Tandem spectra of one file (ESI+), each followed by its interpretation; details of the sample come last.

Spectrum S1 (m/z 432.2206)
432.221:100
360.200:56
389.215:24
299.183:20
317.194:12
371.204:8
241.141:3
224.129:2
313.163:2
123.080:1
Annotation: Formula candidates: C24H34NO4S+ 0.62; C18H35NNaO9+ 0.12. If right, neutral C24H33NO4S, [M+H]+. Assuming C24H34NO4S+: assigned ions: 389.215 C23H33O3S+, 371.204 C23H31O2S+, 360.200 C21H30NO2S+, 317.194 C20H29OS+, 299.183 C20H27S+. Precursor loses HNCO to 389.215. It comes off at 6.1 min.

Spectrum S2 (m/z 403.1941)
403.192:100 precursor
331.173:87 C14H28NaO7+ (loss of C3H4O2)
273.167:20 C12H26NaO5+
345.189:16 C15H30NaO7+ (loss of C2H2O2)
385.162:3
287.147:3
339.159:2
259.153:2
123.080:2
207.048:2
Annotation: C17H32NaO9+; most likely C17H32O9 as [M+Na]+. No structure assigned. Confidence 0.78. It comes off at 6.2 min.
Structure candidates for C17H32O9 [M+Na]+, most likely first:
0.21 C=CCOCCOCCOCCOCCOCCOCCOCC(=O)O
0.13 C=COCCOCCOCCOCCOCCOCCOCCC(=O)O
0.04 C=CC(=O)OCCOCCOCCOCCOCCOCCOCCO
0.62 other

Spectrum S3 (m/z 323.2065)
131.070:100 C6H11O3+
145.086:23 C7H13O3+
305.139:17
277.144:13
305.175:12
259.133:12
287.165:10
231.138:10
217.123:9
287.128:9
Annotation: Tentative composition C15H31O7+. Confidence 0.59. It comes off at 6.2 min.

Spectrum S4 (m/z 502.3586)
89.060:100 C4H9O2+
133.086:60 C6H13O3+
177.112:26 C8H17O4+
103.075:20 C5H11O2+
147.102:13 C7H15O3+
191.128:11 C9H19O4+
117.091:8 C6H13O2+
502.357:8 precursor
115.075:7 C6H11O2+
87.044:7 C4H7O2+
Annotation: C23H52NO10+; most likely C23H48O10 as [M+NH4]+. No structure assigned. Confidence 0.88. It comes off at 6.2 min.
Structure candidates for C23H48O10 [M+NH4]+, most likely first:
0.09 CC(CO)OCC(C)OCC(C)OCC(C)OCC(C)OCCOCCOCCOCCO (in silico)
0.08 CC(O)COC(C)COC(C)COC(C)COC(C)COCCOCCOCCOCCO (in silico)
0.83 other

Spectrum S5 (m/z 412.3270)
117.091:100 C6H13O2+
175.133:40 C9H19O3+
367.270:29 C18H39O7+ (loss of C2H7N)
377.160:20
331.154:13
359.149:12
395.169:11
233.175:11
349.165:10
103.075:10 C5H11O2+
Annotation: C20H46NO7+; most likely C20H42O7 as [M+NH4]+. No structure assigned. Confidence 0.88. It comes off at 6.3 min.
Structure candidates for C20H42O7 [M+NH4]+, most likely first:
0.07 CCOCC(C)OCC(C)OCC(C)OCC(C)OCC(C)OCC(C)O
0.05 CCOC(C)COC(C)COC(C)COC(C)COC(C)COC(C)CO
0.88 other

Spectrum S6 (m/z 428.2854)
117.091:100 C6H13O2+
103.075:86 C5H11O2+
161.117:41 C8H17O3+
131.070:34 C6H11O3+
175.133:31 C9H19O3+
411.296:20
115.075:19 C6H11O2+
101.060:18 C5H9O2+
219.159:16 C11H23O4+
237.170:8 C11H25O5+
Annotation: Tentative composition C19H42NO9+. Confidence 0.59. It comes off at 6.3 min.

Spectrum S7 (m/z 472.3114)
103.075:100 C5H11O2+
103.039:73 C4H7O3+
89.060:58 C4H9O2+
101.060:49 C5H9O2+
147.102:47 C7H15O3+
161.117:38 C8H17O3+
117.091:37 C6H13O2+
117.055:25 C5H9O3+
205.143:17 C10H21O4+
131.070:15 C6H11O3+
Annotation: C21H46NO10+; most likely C21H42O10 as [M+NH4]+. No structure assigned. A better scan would help confirm this. Confidence 0.93. It comes off at 6.3 min.
Structure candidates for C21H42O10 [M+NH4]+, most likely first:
0.06 CCCCOCCOCCOCCOCCOCCOCCOCCOCC(=O)OC
0.04 CCCOCCOCCOCCOCCOCCOCCOCCOCCC(=O)OC
0.03 COC(=O)CCOCCOCCOCCOCCOCCOCCOCCOC(C)C
0.87 other

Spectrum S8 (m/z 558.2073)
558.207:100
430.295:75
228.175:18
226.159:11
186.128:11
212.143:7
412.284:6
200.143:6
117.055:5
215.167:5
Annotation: By mass alone: 117.055 C5H9O3+. It comes off at 6.3 min.

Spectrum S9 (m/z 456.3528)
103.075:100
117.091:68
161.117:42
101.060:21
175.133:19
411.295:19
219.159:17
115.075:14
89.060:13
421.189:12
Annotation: Precursor loses C2H7N to 411.295. By mass alone: 161.117 C8H17O3+, 117.091 C6H13O2+, 115.075 C6H11O2+, 103.075 C5H11O2+, 101.060 C5H9O2+, 89.060 C4H9O2+. It comes off at 6.4 min.

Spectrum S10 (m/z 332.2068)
121.065:100 C8H9O+ (*CCOc1ccccc1)
89.060:50 C4H9O2+ (*CCOCCO)
165.091:46 C10H13O2+ (*CCOCCOc1ccccc1)
315.180:36 C16H27O6+ (loss of NH3)
133.086:34 C6H13O3+ (*CCOCCOCCO)
209.117:17
93.070:16 C7H9+
136.112:9
147.081:6 C10H11O+
177.112:6 C8H17O4+ (*CCOCCOCCOCCO)
Annotation: [M+NH4]+ of C16H26O6, probably 2-[2-[2-[2-(2-phenoxyethoxy)ethoxy]ethoxy]ethoxy]ethanol, OCCOCCOCCOCCOCCOc1ccccc1. Likely class: Phenol ethers. Confidence 0.76. It comes off at 6.4 min.
Structure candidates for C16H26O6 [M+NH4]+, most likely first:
0.76 2-[2-[2-[2-(2-phenoxyethoxy)ethoxy]ethoxy]ethoxy]ethanol, OCCOCCOCCOCCOCCOc1ccccc1
0.24 other

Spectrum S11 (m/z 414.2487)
414.250:100 precursor
165.091:79 C10H13O2+
201.076:63 C9H13O5+
97.065:49 C6H9O+
379.176:49
259.117:44
396.238:43 C21H34NO6+ (loss of H2O)
241.106:41
156.138:40 C9H18NO+
125.060:34 C7H9O2+
Annotation: Tentative composition C21H36NO7+. Confidence 0.72. It comes off at 6.4 min.

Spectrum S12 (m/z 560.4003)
133.086:100 C6H13O3+
115.075:81 C6H11O2+
173.117:74 C9H17O3+
191.128:57 C9H19O4+
103.075:55 C5H11O2+
75.044:55 C3H7O2+
103.039:40 C4H7O3+
117.091:36 C6H13O2+
113.060:35 C6H9O2+
99.081:35 C6H11O+
Annotation: Tentative composition C26H58NO11+. Confidence 0.56. It comes off at 6.5 min.

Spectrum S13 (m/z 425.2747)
131.070:100 C6H11O3+
117.055:47 C5H9O3+
103.075:36 C5H11O2+
117.091:5 C6H13O2+
101.060:5 C5H9O2+
161.117:4 C8H17O3+
175.097:4
85.065:3
147.102:2
115.075:2
Annotation: C20H41O9+; most likely C20H40O9 as [M+H]+. No structure assigned. Confidence 0.85. It comes off at 6.5 min.

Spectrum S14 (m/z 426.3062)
115.075:100 C6H11O2+
117.091:74 C6H13O2+
101.060:56 C5H9O2+
103.075:44 C5H11O2+
175.133:23 C9H19O3+
131.070:21 C6H11O3+
97.065:19 C6H9O+
161.117:15 C8H17O3+
117.055:9 C5H9O3+
159.102:8 C8H15O3+
Annotation: C20H44NO8+; most likely C20H40O8 as [M+NH4]+. No structure assigned. Confidence 0.76. It comes off at 6.5 min.

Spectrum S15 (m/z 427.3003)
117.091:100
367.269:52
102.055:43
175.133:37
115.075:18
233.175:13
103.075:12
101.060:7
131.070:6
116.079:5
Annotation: By mass alone: 131.070 C6H11O3+, 117.091 C6H13O2+, 115.075 C6H11O2+, 103.075 C5H11O2+, 102.055 C4H8NO2+, 101.060 C5H9O2+. It comes off at 6.5 min.

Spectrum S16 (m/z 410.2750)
117.091:100 C6H13O2+
102.055:57 C4H8NO2+
175.133:29 C9H19O3+
375.181:23
357.170:16
393.199:14
375.142:13
393.145:12
329.175:12
367.270:12 C18H39O7+ (loss of HNCO)
Annotation: Tentative composition C19H40NO8+. Confidence 0.64. It comes off at 6.6 min.

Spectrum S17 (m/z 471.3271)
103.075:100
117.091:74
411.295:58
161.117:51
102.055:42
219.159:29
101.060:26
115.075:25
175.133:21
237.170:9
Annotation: Formula candidates: C21H47N2O9+ 0.12. By mass alone: 161.117 C8H17O3+, 117.091 C6H13O2+, 115.075 C6H11O2+, 103.075 C5H11O2+, 102.055 C4H8NO2+, 101.060 C5H9O2+. It comes off at 6.6 min.

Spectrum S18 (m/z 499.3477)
103.075:100 C5H11O2+
89.060:73 C4H9O2+
133.086:63 C6H13O3+
147.102:44 C7H15O3+
117.091:43 C6H13O2+
75.044:42 C3H7O2+
115.075:39 C6H11O2+
101.060:23 C5H9O2+
161.117:22 C8H17O3+
191.128:22 C9H19O4+
Annotation: C24H51O10+; most likely C24H50O10 as [M+H]+. No structure assigned. Confidence 0.87. It comes off at 6.6 min.

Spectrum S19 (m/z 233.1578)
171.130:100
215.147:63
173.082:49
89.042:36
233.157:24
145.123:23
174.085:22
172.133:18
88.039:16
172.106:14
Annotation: Composition C11H22NO4+; not identified further. The selected precursor is its M+1 isotope peak. It comes off at 6.6 min.

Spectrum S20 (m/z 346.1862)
121.065:100 C8H9O+
103.039:96 C4H7O3+
87.044:75 C4H7O2+
135.080:54 C9H11O+
197.117:49 C11H17O3+
165.091:32 C10H13O2+
89.060:26 C4H9O2+
149.096:25 C10H13O+
177.091:25 C11H13O2+
179.107:21 C11H15O2+
Annotation: [M+NH4]+ of C16H24O7; a weak lead is O=C(O)COCCOCCOCCOCCOc1ccccc1 or something close to it. Confidence 0.50. It comes off at 6.6 min.
Structure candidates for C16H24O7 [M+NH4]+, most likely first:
0.22 O=C(O)COCCOCCOCCOCCOc1ccccc1
0.78 other

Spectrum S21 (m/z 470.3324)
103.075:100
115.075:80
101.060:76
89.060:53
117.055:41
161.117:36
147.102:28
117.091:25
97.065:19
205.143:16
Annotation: Formula candidates: C22H48NO9+ 0.62. If right, neutral C22H44O9, [M+NH4]+. Assuming C22H48NO9+: fragment formulas: 205.143 C10H21O4+, 161.117 C8H17O3+, 147.102 C7H15O3+, 117.091 C6H13O2+, 117.055 C5H9O3+, 115.075 C6H11O2+, 103.075 C5H11O2+, 101.060 C5H9O2+, 97.065 C6H9O+, 89.060 C4H9O2+. It comes off at 6.6 min.

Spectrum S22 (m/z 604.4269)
103.075:100 C5H11O2+
89.060:97 C4H9O2+
133.086:88 C6H13O3+
115.075:65 C6H11O2+
173.117:60 C9H17O3+
75.044:45 C3H7O2+
147.102:43 C7H15O3+
101.060:43 C5H9O2+
191.128:38 C9H19O4+
117.091:34 C6H13O2+
Annotation: C28H62NO12+; most likely C28H58O12 as [M+NH4]+. No structure assigned. Likely class: Organooxygen compounds. Confidence 0.90. It comes off at 6.7 min.

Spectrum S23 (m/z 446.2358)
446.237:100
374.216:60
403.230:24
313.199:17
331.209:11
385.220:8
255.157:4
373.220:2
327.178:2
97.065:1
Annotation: Formula candidates: C19H37NNaO9+ 0.22. Precursor loses HNCO to 403.230. It comes off at 6.7 min.

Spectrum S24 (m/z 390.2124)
103.039:100 C4H7O3+
121.065:94 C8H9O+
87.044:49 C4H7O2+
165.091:45 C10H13O2+
135.080:40 C9H11O+
131.070:33 C6H11O3+
179.107:24 C11H15O2+
241.143:23 C13H21O4+
89.060:22 C4H9O2+
133.086:16 C6H13O3+
Annotation: [M+NH4]+ of C18H28O8; best candidate, uncertain: O=C(O)COCCOCCOCCOCCOCCOc1ccccc1. Confidence 0.53. It comes off at 6.8 min.
Structure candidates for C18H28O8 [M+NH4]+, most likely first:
0.53 O=C(O)COCCOCCOCCOCCOCCOc1ccccc1
0.47 other

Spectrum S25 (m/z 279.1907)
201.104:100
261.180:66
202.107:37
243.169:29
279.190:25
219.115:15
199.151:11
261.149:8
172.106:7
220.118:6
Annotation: Precursor loses H2O to 261.180, 2 H2O to 243.169. It comes off at 6.8 min.

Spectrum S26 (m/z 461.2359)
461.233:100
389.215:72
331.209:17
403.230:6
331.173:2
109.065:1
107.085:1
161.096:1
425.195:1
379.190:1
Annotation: Formula candidates: C26H37O5S+ 0.87. If right, neutral C26H36O5S, [M+H]+. Assuming C26H37O5S+: fragments: 403.230 C24H35O3S+, 389.215 C23H33O3S+, 331.209 C21H31OS+. It comes off at 6.8 min.

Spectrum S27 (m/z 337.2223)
145.086:100 C7H13O3+
87.044:17 C4H7O2+
319.154:7
273.149:6
301.144:4
85.065:4
231.138:4
291.159:4
245.154:3
255.139:3
Annotation: Tentative composition C16H33O7+. Another ion of the same compound would help confirm this. Confidence 0.76. It comes off at 6.8 min.

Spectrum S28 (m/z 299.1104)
299.110:100 precursor
111.044:19 C6H7O2+
113.060:16 C6H9O2+
111.080:15 C7H11O+
221.117:14
175.112:14
83.049:14 C5H7O+
193.122:12
107.086:9 C8H11+
109.065:9 C7H9O+
Annotation: Tentative composition C12H20NaO7+. A better scan would help confirm this. Confidence 0.83. It comes off at 6.9 min.
Structure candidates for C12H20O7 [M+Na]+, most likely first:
0.24 Triethyl citrate, CCOC(=O)CC(O)(CC(=O)OCC)C(=O)OCC
0.76 other

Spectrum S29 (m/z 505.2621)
505.261:100 precursor
433.241:65 C19H38NaO9+ (loss of C3H4O2)
375.236:21 C17H36NaO7+
447.257:7 C20H40NaO9+ (loss of C2H2O2)
317.159:1
375.199:1
317.196:1
109.066:1
357.225:1
Annotation: C22H42NaO11+; most likely C22H42O11 as [M+Na]+. No structure assigned. Likely class: Carboxylic acids and derivatives. Confidence 0.89. It comes off at 6.9 min.
Structure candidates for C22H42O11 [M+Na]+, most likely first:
0.46 C=CCOCCOCCOCCOCCOCCOCCOCCOCCOCCC(=O)O
0.06 O=C(O)CCOCCOCCOCCOCCOCCOCCOCCOC1CCCCO1
0.48 other

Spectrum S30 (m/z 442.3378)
117.091:100 C6H13O2+
175.133:41 C9H19O3+
131.070:32 C6H11O3+
145.086:16 C7H13O3+
233.175:15 C12H25O4+
115.075:15 C6H11O2+
425.313:12
117.055:7 C5H9O3+
101.096:7 C6H13O+
103.075:7 C5H11O2+ (*C(C)OCC(C)O)
Annotation: [M+NH4]+ of C21H44O8, probably PPG (7), CC(O)COC(C)COC(C)COC(C)COC(C)COC(C)COC(C)CO. Confidence 0.73. It comes off at 6.9 min.
Structure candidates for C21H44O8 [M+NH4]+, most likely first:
0.73 PPG (7), CC(O)COC(C)COC(C)COC(C)COC(C)COC(C)COC(C)CO
0.04 CC(O)COCC(C)OCC(C)OCC(C)OCC(C)OCC(C)OCC(C)O
0.23 other

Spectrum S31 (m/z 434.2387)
103.039:100 C4H7O3+
121.065:90 C8H9O+
87.044:52 C4H7O2+
165.091:40 C10H13O2+
131.070:36 C6H11O3+
135.080:19 C9H11O+
89.060:17 C4H9O2+
209.117:15 C12H17O3+
93.070:14 C7H9+
175.097:12 C8H15O4+
Annotation: [M+NH4]+ of C20H32O9; best candidate, uncertain: O=C(O)COCCOCCOCCOCCOCCOCCOc1ccccc1. Confidence 0.53. It comes off at 6.9 min.
Structure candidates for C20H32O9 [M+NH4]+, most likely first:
0.53 O=C(O)COCCOCCOCCOCCOCCOCCOc1ccccc1
0.47 other

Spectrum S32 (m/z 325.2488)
307.155:100
289.143:50
123.081:49 C8H11O+
261.149:37
147.117:28 C11H15+
243.138:25
207.138:25 C13H19O2+
247.132:23
107.086:20 C8H11+
233.154:20 C15H21O2+ (loss of C3H12N2O)
Annotation: Tentative composition C18H33N2O3+. This spectrum alone may not be enough to confirm it. Confidence 0.66. It comes off at 7.0 min.

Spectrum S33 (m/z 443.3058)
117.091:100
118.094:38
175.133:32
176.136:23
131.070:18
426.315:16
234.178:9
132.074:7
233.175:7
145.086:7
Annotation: By mass alone: 145.086 C7H13O3+, 131.070 C6H11O3+, 117.091 C6H13O2+. It comes off at 7.0 min.

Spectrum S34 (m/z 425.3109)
117.091:100 C6H13O2+
175.133:24 C9H19O3+
131.070:17 C6H11O3+
115.075:16 C6H11O2+
117.055:12 C5H9O3+
145.086:8 C7H13O3+
233.175:7 C12H25O4+
99.080:7 C6H11O+
101.096:4 C6H13O+
97.065:4 C6H9O+
Annotation: [M+H]+ of C21H44O8; best candidate, uncertain: PPG (7), CC(O)COC(C)COC(C)COC(C)COC(C)COC(C)COC(C)CO. Likely class: Organooxygen compounds. Confidence 0.63. It comes off at 7.1 min.
Structure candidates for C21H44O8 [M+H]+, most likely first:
0.63 PPG (7), CC(O)COC(C)COC(C)COC(C)COC(C)COC(C)COC(C)CO
0.37 other

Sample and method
Source given for the study: environmental samples
Acquired on: Q Exactive
Material: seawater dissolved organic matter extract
Setting: dark incubation experiment
Extract: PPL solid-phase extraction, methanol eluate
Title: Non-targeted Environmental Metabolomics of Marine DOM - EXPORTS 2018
